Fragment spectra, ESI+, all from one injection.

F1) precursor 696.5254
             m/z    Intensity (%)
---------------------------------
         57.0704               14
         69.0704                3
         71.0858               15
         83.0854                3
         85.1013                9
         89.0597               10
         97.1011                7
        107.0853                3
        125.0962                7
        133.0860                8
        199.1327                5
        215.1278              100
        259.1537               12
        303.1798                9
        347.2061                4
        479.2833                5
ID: Likely formula C36H70O11 ([M+NH4]+, ion C36H74NO11+). Elutes at 483 s.
Peak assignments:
57.0704: C4H9+
71.0858: C5H11+
85.1013: C6H13+
89.0597: C4H9O2+
97.1011: C7H13+
125.0962: C8H13O+
199.1327: C11H19O3+
215.1278: C11H19O4+
259.1537: C13H23O5+
303.1798: C15H27O6+
347.2061: C17H31O7+
Candidates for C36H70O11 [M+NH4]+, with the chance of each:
CCCCCCCCCCCCCOCCOCCOCCOCCOCCOCCOCCOC(=O)CCCCCCCC(=O)O (in silico) 12%
other 88%

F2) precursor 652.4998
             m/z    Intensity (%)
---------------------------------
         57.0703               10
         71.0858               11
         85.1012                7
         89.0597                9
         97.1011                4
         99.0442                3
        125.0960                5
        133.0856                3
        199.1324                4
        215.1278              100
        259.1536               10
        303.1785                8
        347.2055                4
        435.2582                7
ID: Tentative composition C34H70NO10+. Elutes at 486 s.
Peak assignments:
57.0703: C4H9+
71.0858: C5H11+
85.1012: C6H13+
97.1011: C7H13+
125.0960: C8H13O+
199.1324: C11H19O3+
215.1278: C11H19O4+
259.1536: C13H23O5+

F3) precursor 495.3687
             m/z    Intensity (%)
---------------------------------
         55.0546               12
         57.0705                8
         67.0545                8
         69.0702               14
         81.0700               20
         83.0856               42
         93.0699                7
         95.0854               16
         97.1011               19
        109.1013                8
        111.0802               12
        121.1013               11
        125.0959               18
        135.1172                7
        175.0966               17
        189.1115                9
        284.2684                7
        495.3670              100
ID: Tentative formulas, best first: C29H51O6+, score 0.62. If right, neutral C29H50O6, [M+H]+. Under C29H51O6+: fragment formulas: 189.1115 C9H17O4+, 175.0966 C8H15O4+, 135.1172 C10H15+, 125.0959 C8H13O+, 111.0802 C7H11O+, 109.1013 C8H13+, 97.1011 C7H13+, 95.0854 C7H11+, 93.0699 C7H9+, 83.0856 C6H11+, 81.0700 C6H9+, 69.0702 C5H9+, 67.0545 C5H7+, 57.0705 C4H9+, 55.0546 C4H7+. Elutes at 500 s.

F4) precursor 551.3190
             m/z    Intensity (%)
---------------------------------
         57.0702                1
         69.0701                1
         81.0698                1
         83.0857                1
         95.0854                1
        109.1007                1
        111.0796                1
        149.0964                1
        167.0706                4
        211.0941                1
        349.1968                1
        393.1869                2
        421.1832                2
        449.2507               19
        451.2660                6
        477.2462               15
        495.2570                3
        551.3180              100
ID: Likely formula C28H48O9 ([M+Na]+, ion C28H48NaO9+). Another ion of the same compound would help confirm this. Elutes at 495 s.
Peak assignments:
57.0702: C4H9+
69.0701: C5H9+
81.0698: C6H9+
83.0857: C6H11+
95.0854: C7H11+
109.1007: C8H13+
111.0796: C7H11O+
149.0964: C10H13O+
167.0706: C9H11O3+
211.0941: C9H16NaO4+
393.1869: C19H30NaO7+
421.1832: C20H30NaO8+
449.2507: C23H38NaO7+
451.2660: C23H40NaO7+
477.2462: C24H38NaO8+ (C4H10O lost)
495.2570: C24H40NaO9+ (C4H8 lost)
551.3180: precursor

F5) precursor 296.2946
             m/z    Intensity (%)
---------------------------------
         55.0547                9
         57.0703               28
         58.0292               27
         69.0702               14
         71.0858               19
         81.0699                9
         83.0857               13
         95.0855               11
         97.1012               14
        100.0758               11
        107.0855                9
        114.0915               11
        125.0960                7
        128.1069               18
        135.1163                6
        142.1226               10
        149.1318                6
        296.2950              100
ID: A weak lead: FA 18:1 amide of methylamine, C19H37NO, [M+H]+. Elutes at 487 s.
Peak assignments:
55.0547: C4H7+
57.0703: C4H9+
58.0292: C2H4NO+
69.0702: C5H9+
71.0858: C5H11+
81.0699: C6H9+
83.0857: C6H11+
95.0855: C7H11+
97.1012: C7H13+
100.0758: C5H10NO+
107.0855: C8H11+
114.0915: C6H12NO+
125.0960: C8H13O+
128.1069: C7H14NO+
135.1163: C10H15+
142.1226: C8H16NO+
149.1318: C11H17+
296.2950: precursor

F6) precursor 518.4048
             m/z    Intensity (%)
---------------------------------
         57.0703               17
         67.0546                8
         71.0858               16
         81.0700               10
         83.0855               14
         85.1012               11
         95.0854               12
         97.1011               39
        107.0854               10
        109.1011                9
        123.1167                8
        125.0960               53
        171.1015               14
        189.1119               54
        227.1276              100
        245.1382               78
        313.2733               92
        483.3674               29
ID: Tentative composition C28H56NO7+. Elutes at 506 s.
Peak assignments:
57.0703: C4H9+
67.0546: C5H7+
71.0858: C5H11+
81.0700: C6H9+
83.0855: C6H11+
85.1012: C6H13+
95.0854: C7H11+
97.1011: C7H13+
107.0854: C8H11+
109.1011: C8H13+
123.1167: C9H15+
125.0960: C8H13O+
171.1015: C9H15O3+
189.1119: C9H17O4+
227.1276: C12H19O4+
245.1382: C12H21O5+
313.2733: C19H37O3+
483.3674: C28H51O6+ (H2O + NH3 lost)

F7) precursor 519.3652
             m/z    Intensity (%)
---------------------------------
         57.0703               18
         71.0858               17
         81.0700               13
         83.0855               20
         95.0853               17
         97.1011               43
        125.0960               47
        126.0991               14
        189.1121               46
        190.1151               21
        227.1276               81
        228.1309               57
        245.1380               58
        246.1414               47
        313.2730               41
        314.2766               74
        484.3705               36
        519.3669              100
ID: Fragments with one fitting formula: 125.0960 C8H13O+, 97.1011 C7H13+, 95.0853 C7H11+, 83.0855 C6H11+, 81.0700 C6H9+, 71.0858 C5H11+, 57.0703 C4H9+. Elutes at 506 s.

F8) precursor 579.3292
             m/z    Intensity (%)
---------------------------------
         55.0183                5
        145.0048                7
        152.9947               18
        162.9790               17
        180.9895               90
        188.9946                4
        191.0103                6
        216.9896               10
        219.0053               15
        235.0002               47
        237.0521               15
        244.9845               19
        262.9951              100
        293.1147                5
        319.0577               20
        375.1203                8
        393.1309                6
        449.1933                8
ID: Tentative composition C28H52O10P+. Elutes at 483 s.
Peak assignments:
55.0183: C3H3O+
145.0048: C5H6O3P+
152.9947: C3H6O5P+
162.9790: C4H4O5P+
180.9895: C4H6O6P+
188.9946: C6H6O5P+
191.0103: C6H8O5P+
216.9896: C7H6O6P+
219.0053: C7H8O6P+
235.0002: C7H8O7P+
237.0521: C8H14O6P+
244.9845: C8H6O7P+
262.9951: C8H8O8P+
293.1147: C12H22O6P+
393.1309: C16H26O9P+
449.1933: C20H34O9P+

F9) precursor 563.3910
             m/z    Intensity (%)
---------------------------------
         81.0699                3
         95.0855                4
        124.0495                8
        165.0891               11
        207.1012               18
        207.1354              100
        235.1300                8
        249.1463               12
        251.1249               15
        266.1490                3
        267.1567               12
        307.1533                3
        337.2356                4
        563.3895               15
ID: Unknown. Elutes at 504 s.

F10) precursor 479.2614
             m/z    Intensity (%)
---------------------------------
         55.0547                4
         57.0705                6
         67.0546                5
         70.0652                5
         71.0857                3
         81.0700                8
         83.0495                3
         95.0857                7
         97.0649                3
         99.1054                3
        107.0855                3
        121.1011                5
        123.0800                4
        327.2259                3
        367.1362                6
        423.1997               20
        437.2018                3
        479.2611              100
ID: Neutral losses: C4H8 to 423.1997. Fragments with one fitting formula: 123.0800 C8H11O+, 107.0855 C8H11+, 97.0649 C6H9O+, 95.0857 C7H11+, 83.0495 C5H7O+, 81.0700 C6H9+, 71.0857 C5H11+, 70.0652 C4H8N+, 67.0546 C5H7+. Commonly read as 70.0652 (proline immonium), though other structures fit. Elutes at 487 s.

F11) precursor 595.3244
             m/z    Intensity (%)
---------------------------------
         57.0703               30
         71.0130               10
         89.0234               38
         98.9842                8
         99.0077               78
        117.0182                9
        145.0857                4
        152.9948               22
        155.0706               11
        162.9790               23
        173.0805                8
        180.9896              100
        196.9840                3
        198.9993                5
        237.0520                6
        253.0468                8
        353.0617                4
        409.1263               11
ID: Tentative composition C28H52O11P+. Elutes at 492 s.
Peak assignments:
57.0703: C4H9+
71.0130: C3H3O2+
89.0234: C3H5O3+
98.9842: H4O4P+
99.0077: C4H3O3+
117.0182: C4H5O4+
145.0857: C7H13O3+
152.9948: C3H6O5P+
155.0706: C8H11O3+
162.9790: C4H4O5P+
173.0805: C8H13O4+
180.9896: C4H6O6P+
198.9993: C4H8O7P+
237.0520: C8H14O6P+
253.0468: C8H14O7P+
409.1263: C16H26O10P+

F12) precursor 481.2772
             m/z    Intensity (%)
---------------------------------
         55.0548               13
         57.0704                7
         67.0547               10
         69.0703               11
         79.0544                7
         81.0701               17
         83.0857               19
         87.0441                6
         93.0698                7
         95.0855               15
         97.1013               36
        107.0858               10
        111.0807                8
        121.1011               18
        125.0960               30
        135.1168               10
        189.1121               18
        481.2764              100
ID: Likely formula C24H42O8 ([M+Na]+, ion C24H42NaO8+). Likely class: Carboxylic acids and derivatives. Another ion of the same compound would help confirm this. Elutes at 485 s.
Peak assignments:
55.0548: C4H7+
57.0704: C4H9+
67.0547: C5H7+
69.0703: C5H9+
79.0544: C6H7+
81.0701: C6H9+
83.0857: C6H11+
87.0441: C4H7O2+
93.0698: C7H9+
95.0855: C7H11+
97.1013: C7H13+
107.0858: C8H11+
111.0807: C7H11O+
125.0960: C8H13O+
135.1168: C10H15+
189.1121: C9H17O4+
481.2764: precursor

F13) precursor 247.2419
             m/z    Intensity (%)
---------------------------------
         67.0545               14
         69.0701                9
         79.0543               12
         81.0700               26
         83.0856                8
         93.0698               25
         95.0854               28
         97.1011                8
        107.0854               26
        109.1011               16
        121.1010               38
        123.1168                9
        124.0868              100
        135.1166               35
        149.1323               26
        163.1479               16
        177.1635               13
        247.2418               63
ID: Ion formula C18H31+; adduct and structure open. Elutes at 503 s.
Peak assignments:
67.0545: C5H7+
69.0701: C5H9+
79.0543: C6H7+
81.0700: C6H9+
83.0856: C6H11+
93.0698: C7H9+
95.0854: C7H11+
97.1011: C7H13+
107.0854: C8H11+
109.1011: C8H13+
123.1168: C9H15+
135.1166: C10H15+
149.1323: C11H17+ (C7H14 lost)
163.1479: C12H19+ (C6H12 lost)
177.1635: C13H21+ (C5H10 lost)
247.2418: precursor
Candidates, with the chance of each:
octadeca-7,9,12-trien-6-ol, CCCCCC=CCC=CC=CC(O)CCCCC as [M+H-H2O]+ 16%
octadeca-9,12,15-trien-8-ol, CCC=CCC=CCC=CC(O)CCCCCCC as [M+H-H2O]+ 8%
octadeca-3,6,9,12-tetraene, CCC=CCC=CCC=CCC=CCCCCC as [M+H]+ 6%
other 70%

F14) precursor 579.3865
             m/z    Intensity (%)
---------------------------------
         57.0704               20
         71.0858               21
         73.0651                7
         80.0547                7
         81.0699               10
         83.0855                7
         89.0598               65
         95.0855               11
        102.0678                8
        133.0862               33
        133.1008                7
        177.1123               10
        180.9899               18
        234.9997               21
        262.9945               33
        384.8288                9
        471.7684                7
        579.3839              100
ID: Tentative composition C31H56NaO8+. Elutes at 493 s.
Peak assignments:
57.0704: C4H9+
71.0858: C5H11+
73.0651: C4H9O+
81.0699: C6H9+
83.0855: C6H11+
95.0855: C7H11+
579.3839: precursor

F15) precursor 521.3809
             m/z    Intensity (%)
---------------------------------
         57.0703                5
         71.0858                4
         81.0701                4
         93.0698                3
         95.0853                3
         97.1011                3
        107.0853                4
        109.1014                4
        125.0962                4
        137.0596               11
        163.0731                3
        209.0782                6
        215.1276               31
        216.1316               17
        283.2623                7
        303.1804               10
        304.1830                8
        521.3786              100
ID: Fragments with one fitting formula: 137.0596 C8H9O2+, 125.0962 C8H13O+, 109.1014 C8H13+, 107.0853 C8H11+, 97.1011 C7H13+, 95.0853 C7H11+, 93.0698 C7H9+, 81.0701 C6H9+, 71.0858 C5H11+, 57.0703 C4H9+. Elutes at 498 s.

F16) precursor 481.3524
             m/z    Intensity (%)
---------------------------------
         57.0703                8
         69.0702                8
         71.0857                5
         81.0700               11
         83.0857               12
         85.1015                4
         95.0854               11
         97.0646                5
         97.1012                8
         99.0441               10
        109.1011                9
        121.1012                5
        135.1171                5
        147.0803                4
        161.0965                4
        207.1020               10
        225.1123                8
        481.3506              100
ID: Tentative composition C28H49O6+. A better scan would help confirm this. Elutes at 493 s.
Peak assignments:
57.0703: C4H9+
69.0702: C5H9+
71.0857: C5H11+
81.0700: C6H9+
83.0857: C6H11+
85.1015: C6H13+
95.0854: C7H11+
97.0646: C6H9O+
97.1012: C7H13+
99.0441: C5H7O2+
109.1011: C8H13+
135.1171: C10H15+
147.0803: C10H11O+
161.0965: C11H13O+
207.1020: C12H15O3+
225.1123: C12H17O4+
481.3506: precursor

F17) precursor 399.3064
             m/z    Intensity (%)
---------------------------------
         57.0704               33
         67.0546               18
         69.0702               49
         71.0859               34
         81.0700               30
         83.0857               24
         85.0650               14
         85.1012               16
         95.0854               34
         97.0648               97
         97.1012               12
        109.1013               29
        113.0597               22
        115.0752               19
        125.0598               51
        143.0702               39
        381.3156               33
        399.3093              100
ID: Fragments with one fitting formula: 143.0702 C7H11O3+, 125.0598 C7H9O2+, 115.0752 C6H11O2+, 113.0597 C6H9O2+, 109.1013 C8H13+, 97.1012 C7H13+, 97.0648 C6H9O+, 95.0854 C7H11+, 85.1012 C6H13+, 85.0650 C5H9O+, 83.0857 C6H11+, 81.0700 C6H9+, 71.0859 C5H11+, 69.0702 C5H9+, 67.0546 C5H7+. Elutes at 492 s.

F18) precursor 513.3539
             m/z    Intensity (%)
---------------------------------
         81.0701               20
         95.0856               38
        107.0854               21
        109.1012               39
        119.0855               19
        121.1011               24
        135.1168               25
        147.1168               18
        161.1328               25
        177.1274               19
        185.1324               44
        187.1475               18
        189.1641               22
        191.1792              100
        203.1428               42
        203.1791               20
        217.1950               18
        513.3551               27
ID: Likely formula C30H50O5 ([M+Na]+, ion C30H50NaO5+). A better scan would help confirm this. Elutes at 494 s.
Peak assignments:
81.0701: C6H9+
95.0856: C7H11+
107.0854: C8H11+
109.1012: C8H13+
119.0855: C9H11+
135.1168: C10H15+
147.1168: C11H15+
161.1328: C12H17+
177.1274: C12H17O+
185.1324: C14H17+
187.1475: C14H19+
189.1641: C14H21+
191.1792: C14H23+
203.1428: C14H19O+
203.1791: C15H23+
217.1950: C16H25+
513.3551: precursor

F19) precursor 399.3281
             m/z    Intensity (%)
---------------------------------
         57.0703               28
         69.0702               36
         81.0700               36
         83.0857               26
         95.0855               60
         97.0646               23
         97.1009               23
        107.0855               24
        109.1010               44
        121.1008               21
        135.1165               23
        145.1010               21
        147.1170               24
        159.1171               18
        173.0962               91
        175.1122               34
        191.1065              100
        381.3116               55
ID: Tentative formulas, best first: C24H47O2S+, score 0.21. Fragments with one fitting formula: 159.1171 C12H15+, 147.1170 C11H15+, 145.1010 C11H13+, 135.1165 C10H15+, 109.1010 C8H13+, 107.0855 C8H11+, 97.1009 C7H13+, 97.0646 C6H9O+, 95.0855 C7H11+, 83.0857 C6H11+, 81.0700 C6H9+, 69.0702 C5H9+, 57.0703 C4H9+. Elutes at 500 s.

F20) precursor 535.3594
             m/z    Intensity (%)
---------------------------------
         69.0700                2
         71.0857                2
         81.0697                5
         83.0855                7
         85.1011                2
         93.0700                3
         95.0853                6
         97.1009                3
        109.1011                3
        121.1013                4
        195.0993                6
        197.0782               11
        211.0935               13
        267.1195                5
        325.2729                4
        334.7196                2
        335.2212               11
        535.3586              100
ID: Tentative composition C29H52NaO7+. A better scan would help confirm this. Elutes at 502 s.
Peak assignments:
69.0700: C5H9+
71.0857: C5H11+
81.0697: C6H9+
83.0855: C6H11+
85.1011: C6H13+
93.0700: C7H9+
95.0853: C7H11+
97.1009: C7H13+
109.1011: C8H13+
195.0993: C9H16NaO3+
197.0782: C8H14NaO4+
211.0935: C9H16NaO4+
267.1195: C12H20NaO5+
325.2729: C20H37O3+
335.2212: C20H31O4+
535.3586: precursor

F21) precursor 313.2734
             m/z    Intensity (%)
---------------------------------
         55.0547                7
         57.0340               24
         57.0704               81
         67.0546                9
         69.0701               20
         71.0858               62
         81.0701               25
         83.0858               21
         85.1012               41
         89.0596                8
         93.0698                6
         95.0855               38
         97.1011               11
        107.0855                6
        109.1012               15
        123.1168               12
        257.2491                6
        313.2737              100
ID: Probably MG 16:0, C19H38O4, as [M+H-H2O]+. Elutes at 484 s.
Peak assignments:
55.0547: C4H7+
57.0340: C3H5O+
57.0704: C4H9+
67.0546: C5H7+
69.0701: C5H9+
71.0858: C5H11+
81.0701: C6H9+
83.0858: C6H11+
85.1012: C6H13+
93.0698: C7H9+
95.0855: C7H11+
97.1011: C7H13+
107.0855: C8H11+
109.1012: C8H13+
123.1168: C9H15+
313.2737: precursor

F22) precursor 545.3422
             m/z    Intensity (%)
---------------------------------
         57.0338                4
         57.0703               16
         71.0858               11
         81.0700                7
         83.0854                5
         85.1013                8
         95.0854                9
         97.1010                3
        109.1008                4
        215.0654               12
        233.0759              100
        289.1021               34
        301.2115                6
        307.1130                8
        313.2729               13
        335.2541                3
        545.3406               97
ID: Tentative formulas, best first: C29H54O5PS+, score 0.08. Fragments with one fitting formula: 95.0854 C7H11+, 85.1013 C6H13+, 83.0854 C6H11+, 81.0700 C6H9+, 71.0858 C5H11+, 57.0703 C4H9+. Elutes at 504 s.

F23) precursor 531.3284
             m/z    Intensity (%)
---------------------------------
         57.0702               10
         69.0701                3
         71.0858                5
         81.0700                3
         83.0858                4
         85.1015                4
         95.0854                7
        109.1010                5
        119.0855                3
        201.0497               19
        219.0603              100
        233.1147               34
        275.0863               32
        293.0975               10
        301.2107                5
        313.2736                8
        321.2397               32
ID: Fragments with one fitting formula: 109.1010 C8H13+, 95.0854 C7H11+, 71.0858 C5H11+, 57.0702 C4H9+. Elutes at 498 s.

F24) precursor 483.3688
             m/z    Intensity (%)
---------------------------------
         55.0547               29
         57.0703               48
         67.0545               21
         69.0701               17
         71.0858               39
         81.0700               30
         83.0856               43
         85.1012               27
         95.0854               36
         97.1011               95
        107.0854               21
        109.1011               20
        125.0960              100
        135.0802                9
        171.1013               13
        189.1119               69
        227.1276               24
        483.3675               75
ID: Tentative formulas, best first: C28H51O6+, score 0.56. If right, neutral C28H50O6, [M+H]+. Under C28H51O6+: peaks explained: 227.1276 C12H19O4+, 189.1119 C9H17O4+, 171.1013 C9H15O3+, 135.0802 C9H11O+, 125.0960 C8H13O+, 109.1011 C8H13+, 107.0854 C8H11+, 97.1011 C7H13+, 95.0854 C7H11+, 85.1012 C6H13+, 83.0856 C6H11+, 81.0700 C6H9+, 71.0858 C5H11+, 69.0701 C5H9+, 67.0545 C5H7+, 57.0703 C4H9+, 55.0547 C4H7+. Elutes at 504 s.

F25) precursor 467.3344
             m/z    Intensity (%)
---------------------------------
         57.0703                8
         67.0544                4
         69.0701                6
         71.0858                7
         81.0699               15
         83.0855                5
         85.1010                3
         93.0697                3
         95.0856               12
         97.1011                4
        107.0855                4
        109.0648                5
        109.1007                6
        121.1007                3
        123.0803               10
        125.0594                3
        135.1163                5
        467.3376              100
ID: Fragments with one fitting formula: 135.1163 C10H15+, 125.0594 C7H9O2+, 123.0803 C8H11O+, 109.1007 C8H13+, 109.0648 C7H9O+, 107.0855 C8H11+, 97.1011 C7H13+, 95.0856 C7H11+, 93.0697 C7H9+, 85.1010 C6H13+, 83.0855 C6H11+, 81.0699 C6H9+, 71.0858 C5H11+, 69.0701 C5H9+, 67.0544 C5H7+, 57.0703 C4H9+. Elutes at 491 s.

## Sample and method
Source given for the study: environmental samples
MS platform: Q Exactive
Sample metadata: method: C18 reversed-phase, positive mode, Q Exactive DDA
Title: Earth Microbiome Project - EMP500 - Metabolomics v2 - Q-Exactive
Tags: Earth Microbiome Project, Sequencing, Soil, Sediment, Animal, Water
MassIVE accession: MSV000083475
